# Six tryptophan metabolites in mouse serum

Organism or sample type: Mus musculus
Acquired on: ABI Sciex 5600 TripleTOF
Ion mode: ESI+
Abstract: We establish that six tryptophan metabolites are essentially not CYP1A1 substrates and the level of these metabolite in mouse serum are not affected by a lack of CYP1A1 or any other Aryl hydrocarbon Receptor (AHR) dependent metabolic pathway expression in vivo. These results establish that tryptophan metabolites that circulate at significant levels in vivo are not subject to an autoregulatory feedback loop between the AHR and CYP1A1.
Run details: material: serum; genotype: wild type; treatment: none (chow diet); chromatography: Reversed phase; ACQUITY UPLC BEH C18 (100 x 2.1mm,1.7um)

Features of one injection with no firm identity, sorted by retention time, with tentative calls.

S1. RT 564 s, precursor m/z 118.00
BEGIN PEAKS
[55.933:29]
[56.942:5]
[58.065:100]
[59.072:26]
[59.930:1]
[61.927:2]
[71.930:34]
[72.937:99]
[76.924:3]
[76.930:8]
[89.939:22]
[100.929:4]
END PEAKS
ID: Reads as inorganic or metal-containing ion. Confidence 0.80.

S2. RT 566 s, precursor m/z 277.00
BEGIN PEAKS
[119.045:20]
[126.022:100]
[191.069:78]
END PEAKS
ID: Reads as inorganic or metal-containing ion. A better scan would help confirm this. Confidence 0.78.

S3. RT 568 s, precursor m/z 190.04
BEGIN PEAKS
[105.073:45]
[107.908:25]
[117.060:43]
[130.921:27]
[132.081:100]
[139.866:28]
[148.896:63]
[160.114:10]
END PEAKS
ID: Reads as inorganic or metal-containing ion. A better scan would help confirm this. Confidence 0.78.

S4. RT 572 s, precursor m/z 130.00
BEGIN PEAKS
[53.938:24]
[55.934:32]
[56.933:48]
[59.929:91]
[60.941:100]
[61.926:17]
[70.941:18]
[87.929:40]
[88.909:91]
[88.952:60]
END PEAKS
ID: Reads as inorganic or metal-containing ion. Confidence 0.80.

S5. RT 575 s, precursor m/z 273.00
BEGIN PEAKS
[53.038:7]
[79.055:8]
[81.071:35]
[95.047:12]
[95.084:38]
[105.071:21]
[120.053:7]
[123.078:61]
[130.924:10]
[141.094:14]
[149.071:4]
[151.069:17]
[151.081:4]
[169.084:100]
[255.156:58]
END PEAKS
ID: Reads as inorganic or metal-containing ion. A better scan would help confirm this. Confidence 0.78.

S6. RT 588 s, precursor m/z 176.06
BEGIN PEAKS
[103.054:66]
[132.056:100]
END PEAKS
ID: Reads as inorganic or metal-containing ion. A better scan would help confirm this. Confidence 0.78.

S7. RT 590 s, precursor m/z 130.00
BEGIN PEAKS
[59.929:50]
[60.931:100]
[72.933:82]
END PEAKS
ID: Reads as inorganic or metal-containing ion. A better scan would help confirm this. Confidence 0.78.

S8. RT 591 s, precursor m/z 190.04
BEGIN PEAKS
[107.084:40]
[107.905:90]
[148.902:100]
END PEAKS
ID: Reads as inorganic or metal-containing ion. A better scan would help confirm this. Confidence 0.78.

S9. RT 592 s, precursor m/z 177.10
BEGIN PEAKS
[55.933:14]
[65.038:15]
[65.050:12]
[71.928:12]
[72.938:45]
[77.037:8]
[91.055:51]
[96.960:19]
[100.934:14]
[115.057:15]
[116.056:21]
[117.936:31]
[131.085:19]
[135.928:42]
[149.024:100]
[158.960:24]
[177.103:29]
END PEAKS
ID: Reads as inorganic or metal-containing ion. A better scan would help confirm this. Confidence 0.78.

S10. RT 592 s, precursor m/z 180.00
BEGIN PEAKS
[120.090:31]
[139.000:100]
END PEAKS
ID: Reads as inorganic or metal-containing ion. A better scan would help confirm this. Confidence 0.78.

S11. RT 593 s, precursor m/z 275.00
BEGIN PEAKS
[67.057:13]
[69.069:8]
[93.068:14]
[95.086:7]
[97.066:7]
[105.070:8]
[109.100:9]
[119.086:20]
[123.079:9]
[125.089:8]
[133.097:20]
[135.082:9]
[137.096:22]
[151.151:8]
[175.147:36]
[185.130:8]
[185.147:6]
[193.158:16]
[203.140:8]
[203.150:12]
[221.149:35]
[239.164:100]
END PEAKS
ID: No annotation.

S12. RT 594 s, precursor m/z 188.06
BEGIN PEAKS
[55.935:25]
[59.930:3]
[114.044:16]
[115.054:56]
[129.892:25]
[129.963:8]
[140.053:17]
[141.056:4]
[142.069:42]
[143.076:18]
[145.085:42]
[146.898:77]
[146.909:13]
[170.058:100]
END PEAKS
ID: Reads as inorganic or metal-containing ion. A better scan would help confirm this. Confidence 0.78.

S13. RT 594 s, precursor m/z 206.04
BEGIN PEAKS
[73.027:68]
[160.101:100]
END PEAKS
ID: Reads as inorganic or metal-containing ion. A better scan would help confirm this. Confidence 0.78.

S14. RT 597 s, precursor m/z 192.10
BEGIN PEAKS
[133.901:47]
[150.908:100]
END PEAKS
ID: Reads as inorganic or metal-containing ion. A better scan would help confirm this. Confidence 0.78.

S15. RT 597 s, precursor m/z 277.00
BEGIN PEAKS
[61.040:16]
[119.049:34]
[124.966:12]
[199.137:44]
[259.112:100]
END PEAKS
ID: Reads as inorganic or metal-containing ion. A better scan would help confirm this. Confidence 0.78.

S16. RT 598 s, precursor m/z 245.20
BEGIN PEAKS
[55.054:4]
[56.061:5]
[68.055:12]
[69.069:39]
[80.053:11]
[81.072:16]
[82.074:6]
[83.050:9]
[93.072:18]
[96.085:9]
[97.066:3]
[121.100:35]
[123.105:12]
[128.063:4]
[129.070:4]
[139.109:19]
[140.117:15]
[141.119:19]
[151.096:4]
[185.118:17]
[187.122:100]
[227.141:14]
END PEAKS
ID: Reads as inorganic or metal-containing ion. A better scan would help confirm this. Confidence 0.78.

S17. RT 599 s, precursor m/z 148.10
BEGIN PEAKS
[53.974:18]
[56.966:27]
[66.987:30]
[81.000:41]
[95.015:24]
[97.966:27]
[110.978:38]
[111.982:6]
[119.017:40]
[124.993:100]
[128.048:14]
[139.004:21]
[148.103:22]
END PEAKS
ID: Reads as inorganic or metal-containing ion. A better scan would help confirm this. Confidence 0.78.

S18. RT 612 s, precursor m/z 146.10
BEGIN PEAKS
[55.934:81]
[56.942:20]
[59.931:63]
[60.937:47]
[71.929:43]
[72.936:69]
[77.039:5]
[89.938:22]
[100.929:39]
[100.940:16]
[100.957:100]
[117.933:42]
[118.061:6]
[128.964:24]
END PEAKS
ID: Reads as inorganic or metal-containing ion. Confidence 0.80.

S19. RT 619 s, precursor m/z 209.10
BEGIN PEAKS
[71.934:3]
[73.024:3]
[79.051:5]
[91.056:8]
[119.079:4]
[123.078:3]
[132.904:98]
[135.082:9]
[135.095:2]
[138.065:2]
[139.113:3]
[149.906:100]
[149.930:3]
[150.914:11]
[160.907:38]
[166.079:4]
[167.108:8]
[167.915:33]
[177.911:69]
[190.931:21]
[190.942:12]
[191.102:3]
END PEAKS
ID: Reads as inorganic or metal-containing ion. Confidence 0.80.

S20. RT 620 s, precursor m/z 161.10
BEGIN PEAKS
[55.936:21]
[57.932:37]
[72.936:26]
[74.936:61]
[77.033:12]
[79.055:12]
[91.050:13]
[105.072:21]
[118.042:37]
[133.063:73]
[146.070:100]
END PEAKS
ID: Reads as inorganic or metal-containing ion. A better scan would help confirm this. Confidence 0.78.

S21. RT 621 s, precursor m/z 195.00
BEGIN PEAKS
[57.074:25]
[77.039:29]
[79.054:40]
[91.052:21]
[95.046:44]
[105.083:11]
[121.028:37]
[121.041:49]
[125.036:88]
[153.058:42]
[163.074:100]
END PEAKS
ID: By mass alone: 121.028 C7H5O2+.

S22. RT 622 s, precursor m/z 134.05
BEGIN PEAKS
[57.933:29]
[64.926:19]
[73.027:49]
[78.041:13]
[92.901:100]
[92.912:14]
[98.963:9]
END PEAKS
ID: Reads as inorganic or metal-containing ion. Confidence 0.80.
